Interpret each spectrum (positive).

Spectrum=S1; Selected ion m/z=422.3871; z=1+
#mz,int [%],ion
237.0526,15,
195.1229,17,C8H19O5+
180.9898,100,
162.9793,17,
152.9949,18,
133.0860,42,
89.0599,78,
85.1014,15,C6H13+
71.0859,26,C5H11+
57.0704,25,C4H9+
END
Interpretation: Tentative composition C23H52NO5+. This scan alone may not settle the call. (p = 0.72). Observed at 4.9 min.
Structure candidates for C23H48O5 [M+NH4]+, most likely first: 2-[2-[2-(2-pentadecoxyethoxy)ethoxy]ethoxy]ethanol, CCCCCCCCCCCCCCCOCCOCCOCCOCCO 33%; none of these 67%

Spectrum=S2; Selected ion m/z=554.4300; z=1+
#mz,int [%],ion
255.2321,13,C16H31O2+
177.1126,16,C8H17O4+
133.0861,69,C6H13O3+
103.0391,23,C4H7O3+
89.0599,100,C4H9O2+
87.0442,13,C4H7O2+
85.1014,37,C6H13+
71.0860,56,C5H11+
59.0497,24,C3H7O+
57.0704,46,C4H9+
END
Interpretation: Tentative composition C28H60NO9+. This scan alone may not settle the call. (p = 0.71). Observed at 4.9 min.
Structure candidates for C28H56O9 [M+NH4]+, most likely first: CCCCCCCCCCCCCC(=O)OCCOCCOCCOCCOCCOCCOCCO 46%; none of these 54%

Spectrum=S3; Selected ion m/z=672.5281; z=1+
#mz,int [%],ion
447.3469,4,
177.1124,15,C8H17O4+
133.0861,57,C6H13O3+
117.0912,7,C6H13O2+
89.0599,100,C4H9O2+
87.0443,9,C4H7O2+
85.1014,26,C6H13+
73.0652,7,C4H9O+
71.0859,37,C5H11+
57.0705,34,C4H9+
END
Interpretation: Tentatively CCCCCCCCCCCCCCOCCOCCOCCOCCOCCOCCOCCOCCOCCOCCO or a related isomer (C34H70O11, [M+NH4]+). (p = 0.59). Observed at 4.9 min.
Structure candidates for C34H70O11 [M+NH4]+, most likely first: CCCCCCCCCCCCCCOCCOCCOCCOCCOCCOCCOCCOCCOCCOCCO 59%; none of these 41%

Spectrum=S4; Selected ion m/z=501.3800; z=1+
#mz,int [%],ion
501.3774,100,precursor
485.3267,9,
133.0860,11,
89.0599,21,
87.0443,11,C4H7O2+
85.1013,7,C6H13+
81.0703,7,C6H9+
74.0968,16,
71.0859,7,C5H11+
57.0705,10,C4H9+
END
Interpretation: Tentative composition C26H54NaO7+. Another ion of the same compound would help confirm this. (p = 0.58). Observed at 4.9 min.

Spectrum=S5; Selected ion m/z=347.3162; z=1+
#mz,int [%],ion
151.0967,50,C6H15O4+ loss of C14H28
133.0860,17,
131.0702,7,C6H11O3+
107.0706,6,C4H11O3+
90.9767,7,
89.0599,100,
87.0441,8,C4H7O2+
85.1014,48,C6H13+
71.0859,74,C5H11+
57.0705,73,C4H9+
END
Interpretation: [M+H]+ of C20H42O4; probably 2-[2-(2-tetradecoxyethoxy)ethoxy]ethanol, CCCCCCCCCCCCCCOCCOCCOCCO or a near isomer. Class: Organooxygen compounds. (p = 0.70). Observed at 4.9 min.
Structure candidates for C20H42O4 [M+H]+, most likely first: 2-[2-(2-tetradecoxyethoxy)ethoxy]ethanol, CCCCCCCCCCCCCCOCCOCCOCCO 70%; none of these 30%

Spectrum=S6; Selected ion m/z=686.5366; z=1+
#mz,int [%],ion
177.1127,20,C8H17O4+
133.0861,61,C6H13O3+
117.0909,10,C6H13O2+
89.0599,100,C4H9O2+
87.0442,12,C4H7O2+
85.1014,41,C6H13+
73.0651,8,C4H9O+
73.0287,28,C3H5O2+
71.0859,49,C5H11+
57.0704,44,C4H9+
END
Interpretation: Tentatively CCCCCCCCCCCCCCCOCCOCCOCCOCCOCCOCCOCCOCCOCCOCCO or a related isomer (C35H72O11, [M+NH4]+). Class: Organooxygen compounds. (p = 0.53). Observed at 4.9 min.
Structure candidates for C35H72O11 [M+NH4]+, most likely first: CCCCCCCCCCCCCCCOCCOCCOCCOCCOCCOCCOCCOCCOCCOCCO 40%; none of these 60%

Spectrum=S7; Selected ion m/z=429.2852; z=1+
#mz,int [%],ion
253.1437,5,C14H21O4+ loss of C9H20O3
243.0865,9,C11H15O6+ loss of C12H26O
226.0796,11,
225.0762,100,C11H13O5+
207.0655,9,C11H11O4+
197.0810,27,C10H13O4+
179.0705,36,C10H11O3+
151.0756,25,C9H11O2+
125.0963,23,C8H13O+
71.0495,50,C4H7O+
END
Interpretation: Ion C23H41O7+, likely [M+H]+ of C23H40O7; structure open. (p = 0.89). Observed at 4.9 min.

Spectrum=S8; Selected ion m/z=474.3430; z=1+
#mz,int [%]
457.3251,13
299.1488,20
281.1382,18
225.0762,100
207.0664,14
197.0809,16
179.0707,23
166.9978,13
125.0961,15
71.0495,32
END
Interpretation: No formula scored well. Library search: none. Observed at 4.9 min.

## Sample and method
Source: Homo sapiens
Instrument: Q Exactive
Study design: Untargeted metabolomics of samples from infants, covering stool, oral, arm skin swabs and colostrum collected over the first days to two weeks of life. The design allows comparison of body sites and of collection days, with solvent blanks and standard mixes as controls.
Time: day 7
Extract: ethanol-water (9:1)
Method: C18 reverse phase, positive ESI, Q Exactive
Material: feces
Keywords: SEED, untargeted metabolomics, fecal
